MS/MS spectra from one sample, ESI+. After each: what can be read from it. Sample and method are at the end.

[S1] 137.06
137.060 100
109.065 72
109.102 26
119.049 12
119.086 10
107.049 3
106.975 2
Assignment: Low-mass fragments fit 109.065 C7H9O+. Retention time: 0.4 min.

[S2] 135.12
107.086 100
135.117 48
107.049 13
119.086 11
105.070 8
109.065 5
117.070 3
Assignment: No confident match or formula. Retention time: 0.5 min.

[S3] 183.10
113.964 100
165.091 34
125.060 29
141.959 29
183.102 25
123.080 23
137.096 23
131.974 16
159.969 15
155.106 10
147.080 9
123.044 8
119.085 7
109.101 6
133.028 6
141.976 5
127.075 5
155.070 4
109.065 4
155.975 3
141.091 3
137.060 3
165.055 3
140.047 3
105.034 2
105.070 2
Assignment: Low-mass fragments fit 155.106 C9H15O2+, 137.096 C9H13O+, 125.060 C7H9O2+, 123.080 C8H11O+, 123.044 C7H7O2+, 119.085 C9H11+, 109.101 C8H13+. Retention time: 0.6 min.

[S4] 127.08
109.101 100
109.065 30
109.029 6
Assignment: No confident match or formula. Retention time: 0.5 min.

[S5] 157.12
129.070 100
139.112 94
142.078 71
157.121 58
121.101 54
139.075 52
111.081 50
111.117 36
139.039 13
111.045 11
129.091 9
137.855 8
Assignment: Low-mass fragments fit 111.081 C7H11O+. Retention time: 0.4 min.

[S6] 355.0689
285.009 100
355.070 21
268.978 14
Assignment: Likely siloxane background ion. Confidence 0.95. Retention time: 0.4 min.

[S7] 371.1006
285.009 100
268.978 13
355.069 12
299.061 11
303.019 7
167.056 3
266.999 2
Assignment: Likely siloxane background ion. Confidence 0.95. Retention time: 0.5 min.

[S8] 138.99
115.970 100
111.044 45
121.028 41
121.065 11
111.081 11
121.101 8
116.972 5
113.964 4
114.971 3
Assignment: Unassigned. Retention time: 0.6 min.

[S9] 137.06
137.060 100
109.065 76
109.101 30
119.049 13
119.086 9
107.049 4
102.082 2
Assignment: Low-mass fragments fit 109.065 C7H9O+. Retention time: 0.5 min.

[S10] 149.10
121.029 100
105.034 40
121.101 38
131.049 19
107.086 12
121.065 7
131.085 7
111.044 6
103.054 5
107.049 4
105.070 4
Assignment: No confident match or formula. Retention time: 0.5 min.

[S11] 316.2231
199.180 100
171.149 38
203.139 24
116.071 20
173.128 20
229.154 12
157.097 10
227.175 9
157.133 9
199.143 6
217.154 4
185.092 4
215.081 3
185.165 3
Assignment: Low-mass fragments fit 171.149 C9H19N2O+, 157.133 C8H17N2O+, 157.097 C7H13N2O2+, 116.071 C5H10NO2+. Retention time: 0.6 min.

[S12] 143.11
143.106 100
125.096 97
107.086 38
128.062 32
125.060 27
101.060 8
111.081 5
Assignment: No annotation. Retention time: 0.4 min.

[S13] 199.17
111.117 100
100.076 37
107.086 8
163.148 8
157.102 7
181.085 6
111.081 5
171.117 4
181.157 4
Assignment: Low-mass fragments fit 111.117 C8H15+. Retention time: 0.5 min.

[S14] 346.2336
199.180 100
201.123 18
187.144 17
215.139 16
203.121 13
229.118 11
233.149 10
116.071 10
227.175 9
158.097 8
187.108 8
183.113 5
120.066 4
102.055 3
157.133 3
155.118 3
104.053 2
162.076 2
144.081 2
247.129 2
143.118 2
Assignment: Low-mass fragments fit 116.071 C5H10NO2+. Retention time: 0.6 min.

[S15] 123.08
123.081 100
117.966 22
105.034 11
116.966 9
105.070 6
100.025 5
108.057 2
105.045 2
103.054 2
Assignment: Low-mass fragments fit 105.070 C8H9+. Retention time: 0.6 min.

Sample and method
Organisms in the study include: Homo sapiens, Felis catus
Mass spectrometer: qExactive
Extract: 70% methanol swab extract
Method: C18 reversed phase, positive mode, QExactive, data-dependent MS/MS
Data set: Fermentation Festival Samples GNPS
Tags: Fermentation
Accession: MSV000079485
